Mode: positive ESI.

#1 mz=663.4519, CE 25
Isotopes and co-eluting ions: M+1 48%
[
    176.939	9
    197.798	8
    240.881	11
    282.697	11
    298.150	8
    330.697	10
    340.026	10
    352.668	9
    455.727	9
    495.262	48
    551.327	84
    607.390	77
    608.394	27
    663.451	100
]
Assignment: Likely Tris(2,4-di-tert-butylphenyl)phosphate, CC(C)(C)c1ccc(OP(=O)(Oc2ccc(C(C)(C)C)cc2C(C)(C)C)Oc2ccc(C(C)(C)C)cc2C(C)(C)C)c(C(C)(C)C)c1 (C42H63O4P, [M+H]+). Eluted at 19.4 min.

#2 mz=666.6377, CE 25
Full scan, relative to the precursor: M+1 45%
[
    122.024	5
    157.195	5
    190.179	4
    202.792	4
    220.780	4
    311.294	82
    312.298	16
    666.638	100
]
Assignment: Ion formula probably C42H84NO4+. Eluted at 18.1 min.

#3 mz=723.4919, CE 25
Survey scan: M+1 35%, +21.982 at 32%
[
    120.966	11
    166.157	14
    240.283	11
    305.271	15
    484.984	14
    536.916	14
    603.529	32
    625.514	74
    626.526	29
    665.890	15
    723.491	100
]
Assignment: Likely formula C39H73O8P ([M+Na]+, ion C39H73NaO8P+). Eluted at 19.0 min.

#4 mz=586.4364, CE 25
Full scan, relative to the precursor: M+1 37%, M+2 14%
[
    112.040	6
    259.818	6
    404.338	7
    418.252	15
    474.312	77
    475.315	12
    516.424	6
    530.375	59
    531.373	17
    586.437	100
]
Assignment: Likely formula C36H60NO3P ([M+H]+, ion C36H61NO3P+). Class: Benzene and substituted derivatives. A better scan would help confirm this. Eluted at 18.0 min.
Assigned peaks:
  474.312: C28H45NO3P+
  530.375: C32H53NO3P+ (loss of C4H8)
  586.437: C36H61NO3P+ precursor
Ranked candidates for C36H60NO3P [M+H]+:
  CCCCN(CCCC)P(=O)(Oc1ccc(C(C)(C)C)cc1C(C)(C)C)Oc1ccc(C(C)(C)C)cc1C(C)(C)C (in silico) 0.09
  CC(C)(C)c1cc(C(C)(C)C)c(OP(N)(=O)Oc2c(C(C)(C)C)cc(C(C)(C)C)cc2C(C)(C)C)c(C(C)(C)C)c1 (in silico) 0.03
  other 0.88

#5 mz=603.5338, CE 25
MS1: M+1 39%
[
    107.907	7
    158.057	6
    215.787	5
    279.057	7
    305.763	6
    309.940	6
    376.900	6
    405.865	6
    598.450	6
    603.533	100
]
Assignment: Reads as inorganic or metal-containing ion. Eluted at 19.2 min.

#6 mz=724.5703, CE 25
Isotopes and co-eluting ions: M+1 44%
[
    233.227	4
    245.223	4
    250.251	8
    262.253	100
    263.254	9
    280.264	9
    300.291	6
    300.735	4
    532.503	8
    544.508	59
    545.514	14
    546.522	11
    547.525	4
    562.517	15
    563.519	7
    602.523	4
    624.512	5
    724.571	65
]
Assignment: Ion formula C42H78NO8+; adduct and structure open. Eluted at 17.8 min.

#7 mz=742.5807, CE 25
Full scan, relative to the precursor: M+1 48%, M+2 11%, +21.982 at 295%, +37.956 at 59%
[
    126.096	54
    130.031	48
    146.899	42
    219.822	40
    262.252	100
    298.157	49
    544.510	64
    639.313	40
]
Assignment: Tentatively the lipid HexCer 36:2;O3 (C42H79NO9, [M+H]+). Some main peaks are unassigned, so the spectrum may be mixed. Eluted at 17.7 min.

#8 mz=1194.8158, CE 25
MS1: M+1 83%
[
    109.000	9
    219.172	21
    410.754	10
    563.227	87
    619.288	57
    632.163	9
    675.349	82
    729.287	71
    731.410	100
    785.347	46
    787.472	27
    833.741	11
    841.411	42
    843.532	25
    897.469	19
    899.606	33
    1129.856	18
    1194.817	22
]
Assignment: Ion formula probably C73H112NO12+. Eluted at 19.0 min.
Assigned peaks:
  675.349: C40H51O9+
  729.287: C41H45O12+
  731.410: C44H59O9+
  785.347: C45H53O12+
  787.472: C48H67O9+
  841.411: C49H61O12+
  899.606: C52H85NO11+•
  1194.817: C73H112NO12+ precursor

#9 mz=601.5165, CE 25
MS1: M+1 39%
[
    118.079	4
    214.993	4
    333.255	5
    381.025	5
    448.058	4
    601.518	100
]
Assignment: Ion formula probably C39H69O4+. A better scan would help confirm this. Eluted at 17.9 min.

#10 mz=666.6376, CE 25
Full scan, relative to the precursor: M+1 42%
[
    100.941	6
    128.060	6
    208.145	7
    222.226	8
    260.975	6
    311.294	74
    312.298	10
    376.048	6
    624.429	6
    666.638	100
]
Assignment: Ion formula probably C42H84NO4+. Eluted at 18.2 min.

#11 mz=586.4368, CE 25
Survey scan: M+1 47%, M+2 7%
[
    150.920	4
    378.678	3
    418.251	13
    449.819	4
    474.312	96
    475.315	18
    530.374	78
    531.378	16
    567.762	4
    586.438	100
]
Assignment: Ion formula probably C36H61NO3P+. A better scan would help confirm this. Eluted at 17.9 min.

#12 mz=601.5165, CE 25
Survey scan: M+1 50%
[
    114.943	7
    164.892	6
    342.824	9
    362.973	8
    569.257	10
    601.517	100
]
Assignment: Reads as inorganic or metal-containing ion. Eluted at 18.2 min.

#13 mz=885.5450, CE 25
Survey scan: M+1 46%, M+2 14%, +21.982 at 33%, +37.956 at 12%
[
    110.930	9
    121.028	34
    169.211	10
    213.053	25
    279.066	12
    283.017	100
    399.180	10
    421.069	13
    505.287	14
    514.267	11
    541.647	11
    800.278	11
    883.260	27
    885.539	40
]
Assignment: Ion formula probably C45H83NaO13P+. Eluted at 18.0 min.
Assigned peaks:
  121.028: C7H5O2+
  213.053: C13H9O3+
  283.017: C6H13NaO9P+
  505.287: C23H47NaO8P+
  514.267: C26H43O8P+•
  885.539: C45H83NaO13P+ precursor

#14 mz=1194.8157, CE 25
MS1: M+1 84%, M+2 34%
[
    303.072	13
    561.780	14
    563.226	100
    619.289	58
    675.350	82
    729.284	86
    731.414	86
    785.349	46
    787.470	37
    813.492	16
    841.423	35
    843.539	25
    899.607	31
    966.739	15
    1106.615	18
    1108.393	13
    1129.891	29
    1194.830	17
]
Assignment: Ion formula probably C73H112NO12+. Eluted at 19.1 min.

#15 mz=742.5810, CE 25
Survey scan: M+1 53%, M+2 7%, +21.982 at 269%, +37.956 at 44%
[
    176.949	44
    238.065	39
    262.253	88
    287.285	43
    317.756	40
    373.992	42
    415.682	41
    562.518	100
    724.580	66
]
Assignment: Ion formula probably C42H80NO9+. Eluted at 17.8 min.

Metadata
Species: Hevea spruceana
MS platform: Thermo LTQ XL
Sample: method: positive mode, reversed phase C18; material: latex; chromatography: Reversed phase; CERI L-column3 C18 Metal-Free column (100 x 2mm, 2µm); sample source: Latex; species: H. spruceana
Title: Comprehensive lipidomic analysis of six Hevea species and varieties related to latex biosynthesis
